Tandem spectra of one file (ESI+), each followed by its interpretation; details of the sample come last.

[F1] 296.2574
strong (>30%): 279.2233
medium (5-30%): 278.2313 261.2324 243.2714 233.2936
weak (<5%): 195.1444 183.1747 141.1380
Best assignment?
Tentative composition C18H34NO2+. This scan alone may not settle the call. Some main peaks are unassigned, so the spectrum may be mixed. Eluted at 15.0 min.

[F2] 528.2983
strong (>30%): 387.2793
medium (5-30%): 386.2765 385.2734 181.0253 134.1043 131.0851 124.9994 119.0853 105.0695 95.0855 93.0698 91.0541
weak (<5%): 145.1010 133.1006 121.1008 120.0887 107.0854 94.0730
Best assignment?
Mass differences fit C2H8NO4P to 387.2793. By mass alone: 131.0851 C10H11+, 119.0853 C9H11+, 105.0695 C8H9+, 95.0855 C7H11+, 93.0698 C7H9+, 91.0541 C7H7+. Eluted at 14.7 min.

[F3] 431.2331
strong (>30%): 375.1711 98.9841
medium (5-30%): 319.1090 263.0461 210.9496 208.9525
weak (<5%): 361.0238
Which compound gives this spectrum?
Mass differences fit C4H8 to 375.1711. Ranked ion formulas (unconfirmed): C25H36O4P+, score 0.31. Eluted at 15.1 min.

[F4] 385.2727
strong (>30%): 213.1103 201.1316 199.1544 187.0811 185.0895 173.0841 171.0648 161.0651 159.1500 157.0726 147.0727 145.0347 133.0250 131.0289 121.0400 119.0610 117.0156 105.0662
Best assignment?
The ion is C25H37O3+. This scan alone may not settle the call. Some main peaks are unassigned, so the spectrum may be mixed. Eluted at 14.7 min.

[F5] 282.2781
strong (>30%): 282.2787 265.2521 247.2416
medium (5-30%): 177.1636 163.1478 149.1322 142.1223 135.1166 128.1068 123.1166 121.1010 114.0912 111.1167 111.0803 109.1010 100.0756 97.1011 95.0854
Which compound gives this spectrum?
A weak lead: FA 18:1 amide, C18H35NO, [M+H]+. Eluted at 15.0 min.
Annotated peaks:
- 95.0854 = C7H11+
- 97.1011 = C7H13+
- 100.0756 = C5H10NO+
- 109.1010 = C8H13+
- 111.0803 = C7H11O+
- 111.1167 = C8H15+
- 114.0912 = C6H12NO+
- 121.1010 = C9H13+
- 123.1166 = C9H15+
- 128.1068 = C7H14NO+
- 135.1166 = C10H15+
- 142.1223 = C8H16NO+
- 149.1322 = C11H17+
- 247.2416 = C18H31+ (loss of H2O + NH3)
- 265.2521 = C18H33O+ (loss of NH3)
- 282.2787 = C18H36NO+ precursor

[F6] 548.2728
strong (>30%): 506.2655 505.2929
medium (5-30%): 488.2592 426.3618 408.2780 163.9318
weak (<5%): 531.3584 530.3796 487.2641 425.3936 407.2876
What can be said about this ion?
Probably LPE 22:6, C27H44NO7P, as [M+Na]+. This scan alone may not settle the call. Eluted at 15.0 min.

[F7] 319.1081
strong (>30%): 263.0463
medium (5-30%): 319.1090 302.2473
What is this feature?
Mass differences fit C4H8 to 263.0463. Ranked ion formulas (unconfirmed): C17H20O4P+, score 0.68; C18H20ClO3+, score 0.09. The first would be C17H19O4P as [M+H]+. Eluted at 14.8 min.

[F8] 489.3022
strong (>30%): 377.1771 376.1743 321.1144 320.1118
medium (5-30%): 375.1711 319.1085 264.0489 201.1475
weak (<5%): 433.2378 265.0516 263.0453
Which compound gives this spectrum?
Tentative composition C29H44O4P+. What was isolated is the M+2 isotope of that ion. Eluted at 14.6 min.

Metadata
Sample origin: Mus musculus
Instrument: LTQ Orbitrap Velos
Study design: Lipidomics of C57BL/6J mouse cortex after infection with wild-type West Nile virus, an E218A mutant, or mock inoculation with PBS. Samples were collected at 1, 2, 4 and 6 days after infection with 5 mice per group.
Sample: treatment: West Nile virus E218A mutant; time: 2 days; extract: MPLEx chloroform/methanol, lipid phase; material: brain cortex; method: LC-MS/MS lipidomics, positive mode, C18 150 mm; strain: C57BL/6J
Project: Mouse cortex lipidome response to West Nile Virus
